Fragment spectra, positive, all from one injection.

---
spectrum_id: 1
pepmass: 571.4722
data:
  571.4717: 999  # C37H63O4+ (precursor)
  135.1169: 75  # C10H15+
  121.1013: 99  # C9H13+
  111.1167: 58  # C8H15+
  107.0855: 60  # C8H11+
  97.1014: 198  # C7H13+
  95.0858: 96  # C7H11+
  93.0702: 103  # C7H9+
  83.0860: 133  # C6H11+
  81.0703: 86  # C6H9+
ID: Tentative composition C37H63O4+. Elutes at 7.3 min.

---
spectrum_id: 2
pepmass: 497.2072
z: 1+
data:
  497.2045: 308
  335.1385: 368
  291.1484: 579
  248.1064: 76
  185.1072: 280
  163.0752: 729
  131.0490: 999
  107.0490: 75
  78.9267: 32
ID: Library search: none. Ranked ion formulas (unconfirmed): C30H29N2O5+ (score 0.16, explains 96%). Small ions: 107.0490 C7H7O+. Elutes at 7.2 min.

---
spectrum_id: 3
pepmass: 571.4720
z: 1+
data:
  571.4711: 999  # C37H63O4+ (precursor)
  121.1014: 297  # C9H13+
  97.1015: 390  # C7H13+
  95.0858: 205  # C7H11+
  93.0702: 244  # C7H9+
  83.0861: 334  # C6H11+
  81.0704: 285  # C6H9+
  69.0704: 268  # C5H9+
  57.0706: 208  # C4H9+
  55.0549: 203  # C4H7+
ID: Tentative composition C37H63O4+. Elutes at 7.4 min.

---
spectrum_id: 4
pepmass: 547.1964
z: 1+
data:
  383.1481: 470  # C22H23O6+
  368.1255: 73
  351.1216: 112  # C21H19O5+
  323.1259: 48
  291.1018: 39
  231.1012: 59  # C14H15O3+
  229.0852: 68  # C14H13O3+
  167.0703: 102  # C9H11O3+
  147.0437: 999  # C9H7O2+
  119.0493: 37
ID: Ion C31H31O9+, likely [M+H]+ of C31H30O9; structure open. Estimated probability 0.73. Elutes at 7.1 min.

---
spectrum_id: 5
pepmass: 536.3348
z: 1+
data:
  536.3342: 167  # C26H51NO8P+ (precursor)
  184.0731: 999  # C5H15NO4P+
  104.1072: 306  # C5H14NO+
  86.0968: 45  # C5H12N+
ID: Tentatively the lipid LPC 18:2;O (C26H50NO8P, [M+H]+). Estimated probability 0.94. Elutes at 7.3 min.

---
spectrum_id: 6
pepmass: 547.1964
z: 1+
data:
  383.1481: 726  # C22H23O6+
  368.1245: 87
  351.1217: 98  # C21H19O5+
  323.1256: 57
  291.1002: 52
  231.1008: 77  # C14H15O3+
  187.9949: 45
  167.0704: 117  # C9H11O3+
  147.0438: 999  # C9H7O2+
  137.0595: 85  # C8H9O2+
ID: Ion C31H31O9+, likely [M+H]+ of C31H30O9; structure open. Estimated probability 0.71. Elutes at 7.3 min.

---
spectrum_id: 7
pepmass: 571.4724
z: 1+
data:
  571.4700: 999  # C37H63O4+ (precursor)
  121.1012: 260  # C9H13+
  111.1171: 227  # C8H15+
  107.0858: 247  # C8H11+
  97.1014: 454  # C7H13+
  95.0857: 333  # C7H11+
  93.0702: 341  # C7H9+
  83.0859: 430  # C6H11+
  81.0703: 290  # C6H9+
  69.0705: 385  # C5H9+
ID: Tentative composition C37H63O4+. Elutes at 7.3 min.

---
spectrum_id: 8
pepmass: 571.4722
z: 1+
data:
  571.4706: 999  # C37H63O4+ (precursor)
  121.1012: 273  # C9H13+
  107.0856: 193  # C8H11+
  97.1014: 357  # C7H13+
  95.0858: 201  # C7H11+
  93.0701: 289  # C7H9+
  83.0860: 372  # C6H11+
  81.0703: 269  # C6H9+
  69.0704: 364  # C5H9+
  55.0550: 182  # C4H7+
ID: Tentative composition C37H63O4+. Elutes at 7.5 min.

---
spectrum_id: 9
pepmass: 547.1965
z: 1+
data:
  383.1480: 607  # C22H23O6+
  368.1259: 65
  351.1208: 108
  336.0989: 46
  323.1275: 52  # C20H19O4+
  291.1008: 64  # C19H15O3+
  231.1021: 81  # C14H15O3+
  229.0852: 73  # C14H13O3+
  167.0700: 84  # C9H11O3+
  147.0438: 999  # C9H7O2+
ID: Ion C31H31O9+, likely [M+H]+ of C31H30O9; structure open. Estimated probability 0.73. Elutes at 7.1 min.

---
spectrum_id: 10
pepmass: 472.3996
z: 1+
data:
  472.3993: 999  # C27H54NO5+ (precursor)
  454.3859: 76
  453.4771: 23
  300.2894: 493  # C18H38NO2+
  300.2577: 34
  282.2784: 295  # C18H36NO+
  216.1591: 609  # C11H22NO3+
  198.1494: 35  # C11H20NO2+
  95.0862: 27  # C7H11+
  60.0451: 583  # C2H6NO+
ID: Tentatively the lipid Cer 27:1;O4 (C27H53NO5, [M+H]+). Estimated probability 0.66. Elutes at 7.4 min.

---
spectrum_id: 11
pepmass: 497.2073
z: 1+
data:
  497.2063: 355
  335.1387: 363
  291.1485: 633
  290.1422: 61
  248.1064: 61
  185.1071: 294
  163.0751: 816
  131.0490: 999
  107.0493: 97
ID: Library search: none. Ranked ion formulas (unconfirmed): C30H29N2O5+ (score 0.16, explains 92%). Small ions: 107.0493 C7H7O+. Elutes at 7.2 min.

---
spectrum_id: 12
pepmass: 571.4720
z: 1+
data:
  571.4709: 999  # C37H63O4+ (precursor)
  121.1011: 202  # C9H13+
  107.0856: 182  # C8H11+
  97.1014: 371  # C7H13+
  95.0858: 229  # C7H11+
  93.0702: 219  # C7H9+
  83.0859: 337  # C6H11+
  81.0703: 220  # C6H9+
  69.0705: 256  # C5H9+
  67.0548: 182  # C5H7+
ID: Tentative composition C37H63O4+. Elutes at 7.5 min.

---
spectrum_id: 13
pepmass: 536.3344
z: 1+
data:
  536.3339: 447  # C26H51NO8P+ (precursor)
  518.3239: 80  # C26H49NO7P+ (loss of H2O)
  184.0731: 999  # C5H15NO4P+
  104.1072: 994  # C5H14NO+
  86.0968: 85  # C5H12N+
ID: Tentatively the lipid LPC 18:2;O (C26H50NO8P, [M+H]+). Estimated probability 0.95. Elutes at 7.4 min.

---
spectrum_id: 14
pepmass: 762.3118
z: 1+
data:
  191.0701: 980  # C11H11O3+
  184.0741: 118
  177.0906: 212  # C11H13O2+
  175.0751: 520  # C11H11O2+
  165.0543: 298  # C9H9O3+
  161.0597: 132  # C10H9O2+
  151.0392: 147  # C8H7O3+
  147.0438: 999  # C9H7O2+
  137.0593: 272  # C8H9O2+
  133.0286: 315  # C8H5O2+
ID: Tentative composition C41H48NO13+. Estimated probability 0.51. Elutes at 7.1 min.

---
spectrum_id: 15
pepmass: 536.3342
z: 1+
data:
  536.3290: 135  # C26H51NO8P+ (precursor)
  332.9135: 51
  184.0730: 999  # C5H15NO4P+
  163.8075: 52
  144.9998: 61
  104.1073: 334  # C5H14NO+
  86.0968: 70  # C5H12N+
ID: Tentatively the lipid LPC 18:2;O (C26H50NO8P, [M+H]+). Estimated probability 0.93. Elutes at 7.4 min.

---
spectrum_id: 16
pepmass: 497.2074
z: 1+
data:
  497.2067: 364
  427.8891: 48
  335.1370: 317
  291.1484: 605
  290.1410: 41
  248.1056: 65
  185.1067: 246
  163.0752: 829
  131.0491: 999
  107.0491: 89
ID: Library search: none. Ranked ion formulas (unconfirmed): C27H30FN2O6+ (score 0.29, explains 92%). Small ions: 107.0491 C7H7O+. Elutes at 7.2 min.

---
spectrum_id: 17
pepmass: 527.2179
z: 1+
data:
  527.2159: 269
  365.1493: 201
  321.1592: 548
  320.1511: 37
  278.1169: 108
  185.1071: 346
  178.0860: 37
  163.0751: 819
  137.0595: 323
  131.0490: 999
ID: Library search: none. Ranked ion formulas (unconfirmed): C31H31N2O6+ (score 0.17, explains 92%). Elutes at 7.2 min.

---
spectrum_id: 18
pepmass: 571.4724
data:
  571.4715: 999  # C37H63O4+ (precursor)
  135.1168: 78  # C10H15+
  121.1012: 88  # C9H13+
  111.1168: 70  # C8H15+
  107.0857: 72  # C8H11+
  97.1014: 151  # C7H13+
  95.0858: 77  # C7H11+
  93.0703: 95  # C7H9+
  83.0859: 139  # C6H11+
  81.0703: 90  # C6H9+
ID: Tentative composition C37H63O4+. Elutes at 7.4 min.

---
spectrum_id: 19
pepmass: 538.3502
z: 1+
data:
  520.3392: 350  # C26H51NO7P+ (loss of H2O)
  502.3316: 47
  400.0743: 32
  184.0730: 999  # C5H15NO4P+
  104.1073: 520  # C5H14NO+
  86.0969: 39
ID: Probably LPC 18:1;O, C26H52NO8P, as [M+H]+. Estimated probability 0.90. Elutes at 7.2 min.

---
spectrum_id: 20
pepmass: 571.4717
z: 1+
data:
  571.4720: 999  # C37H63O4+ (precursor)
  121.1012: 242  # C9H13+
  107.0856: 199  # C8H11+
  97.1015: 394  # C7H13+
  95.0858: 241  # C7H11+
  93.0703: 242  # C7H9+
  83.0859: 401  # C6H11+
  81.0703: 272  # C6H9+
  69.0705: 363  # C5H9+
  57.0706: 173  # C4H9+
ID: Tentative composition C37H63O4+. Elutes at 7.5 min.

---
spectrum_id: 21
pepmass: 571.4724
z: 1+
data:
  571.4719: 999  # C37H63O4+ (precursor)
  121.1012: 243  # C9H13+
  107.0858: 212  # C8H11+
  97.1014: 356  # C7H13+
  95.0861: 251  # C7H11+
  93.0702: 312  # C7H9+
  83.0859: 329  # C6H11+
  81.0706: 246  # C6H9+
  69.0705: 318  # C5H9+
  67.0548: 203  # C5H7+
ID: Tentative composition C37H63O4+. Elutes at 7.3 min.

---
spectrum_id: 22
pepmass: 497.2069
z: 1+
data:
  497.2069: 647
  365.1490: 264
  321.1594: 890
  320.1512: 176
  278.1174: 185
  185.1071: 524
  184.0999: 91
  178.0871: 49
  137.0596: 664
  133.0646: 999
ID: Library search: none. Ranked ion formulas (unconfirmed): C30H29N2O5+ (score 0.53, explains 87%); C27H30FN2O6+ (score 0.16, explains 93%). The first would be C30H28N2O5 as [M+H]+. Under C30H29N2O5+: assigned ions: 365.1490 C21H21N2O4+, 321.1594 C20H21N2O2+, 278.1174 C18H16NO2+, 185.1071 C12H13N2+, 178.0871 C10H12NO2+, 137.0596 C8H9O2+, 133.0646 C9H9O+. Elutes at 7.2 min.

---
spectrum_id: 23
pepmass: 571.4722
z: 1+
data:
  571.4720: 999  # C37H63O4+ (precursor)
  121.1010: 255  # C9H13+
  111.1172: 176  # C8H15+
  97.1014: 362  # C7H13+
  95.0858: 293  # C7H11+
  93.0702: 274  # C7H9+
  83.0859: 408  # C6H11+
  81.0704: 230  # C6H9+
  69.0705: 280  # C5H9+
  55.0550: 183  # C4H7+
ID: Tentative composition C37H63O4+. Elutes at 7.5 min.

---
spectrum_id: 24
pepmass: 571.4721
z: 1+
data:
  571.4717: 999  # C37H63O4+ (precursor)
  121.1010: 249  # C9H13+
  107.0856: 263  # C8H11+
  97.1016: 417  # C7H13+
  95.0858: 263  # C7H11+
  93.0699: 250  # C7H9+
  83.0859: 379  # C6H11+
  81.0701: 264  # C6H9+
  79.0547: 180  # C6H7+
  69.0705: 326  # C5H9+
ID: Tentative composition C37H63O4+. Elutes at 7.3 min.

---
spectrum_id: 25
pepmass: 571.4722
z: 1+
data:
  571.4720: 999  # C37H63O4+ (precursor)
  121.1010: 239  # C9H13+
  107.0858: 219  # C8H11+
  97.1015: 427  # C7H13+
  95.0858: 266  # C7H11+
  93.0701: 279  # C7H9+
  83.0860: 485  # C6H11+
  81.0703: 261  # C6H9+
  69.0704: 366  # C5H9+
  67.0549: 221  # C5H7+
ID: Tentative composition C37H63O4+. Elutes at 7.4 min.

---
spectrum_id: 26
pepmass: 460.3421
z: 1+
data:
  387.2970: 56
  280.2910: 81
  280.2631: 999  # C18H34NO+
  250.2521: 77  # C17H32N+
  243.3082: 58
  163.0753: 488  # C10H11O2+
  131.0490: 845  # C9H7O+
  121.1007: 62  # C9H13+
  93.9526: 57
  84.0448: 56  # C4H6NO+
ID: Ion C28H46NO4+, likely [M+H]+ of C28H45NO4; structure open. Likely class: Phenols. Estimated probability 0.84. Elutes at 7.4 min.
Ranked candidates for C28H45NO4 [M+H]+: COc1cc(C=CCOC(=O)CCCCCCCC=CCCCCCCCCN)ccc1O (in silico), p=0.15; other, p=0.85

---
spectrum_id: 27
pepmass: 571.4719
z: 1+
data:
  571.4709: 999  # C37H63O4+ (precursor)
  121.1012: 217  # C9H13+
  107.0860: 221  # C8H11+
  97.1015: 434  # C7H13+
  95.0859: 189  # C7H11+
  93.0701: 264  # C7H9+
  83.0860: 425  # C6H11+
  81.0704: 298  # C6H9+
  69.0704: 336  # C5H9+
  55.0549: 193  # C4H7+
ID: Tentative composition C37H63O4+. Elutes at 7.4 min.

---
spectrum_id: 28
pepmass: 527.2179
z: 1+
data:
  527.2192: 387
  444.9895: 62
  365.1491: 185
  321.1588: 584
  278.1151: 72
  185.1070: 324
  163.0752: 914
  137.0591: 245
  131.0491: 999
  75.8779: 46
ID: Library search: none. Ranked ion formulas (unconfirmed): C31H31N2O6+ (score 0.12, explains 81%). Elutes at 7.3 min.

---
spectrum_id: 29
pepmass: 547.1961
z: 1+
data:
  388.9373: 64
  383.1477: 599  # C22H23O6+
  368.1246: 78
  351.1223: 96  # C21H19O5+
  323.1256: 80
  291.1006: 71  # C19H15O3+
  229.0849: 77  # C14H13O3+
  167.0708: 98  # C9H11O3+
  160.1510: 54
  147.0439: 999  # C9H7O2+
ID: Ion C31H31O9+, likely [M+H]+ of C31H30O9; structure open. Estimated probability 0.71. Elutes at 7.1 min.

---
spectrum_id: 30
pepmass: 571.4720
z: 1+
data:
  571.4725: 999  # C37H63O4+ (precursor)
  121.1012: 230  # C9H13+
  107.0859: 203  # C8H11+
  97.1014: 346  # C7H13+
  95.0858: 243  # C7H11+
  93.0702: 222  # C7H9+
  83.0860: 440  # C6H11+
  81.0703: 335  # C6H9+
  69.0704: 270  # C5H9+
  67.0547: 201  # C5H7+
ID: Tentative composition C37H63O4+. Elutes at 7.4 min.

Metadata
Organism or sample type: Alpinia officinarum
MS platform: Orbitrap Fusion
Study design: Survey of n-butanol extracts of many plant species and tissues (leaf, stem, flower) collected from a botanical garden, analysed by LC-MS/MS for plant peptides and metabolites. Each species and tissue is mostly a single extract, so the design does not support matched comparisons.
Material: stem
Setting: botanical garden, adult live plants
Dataset: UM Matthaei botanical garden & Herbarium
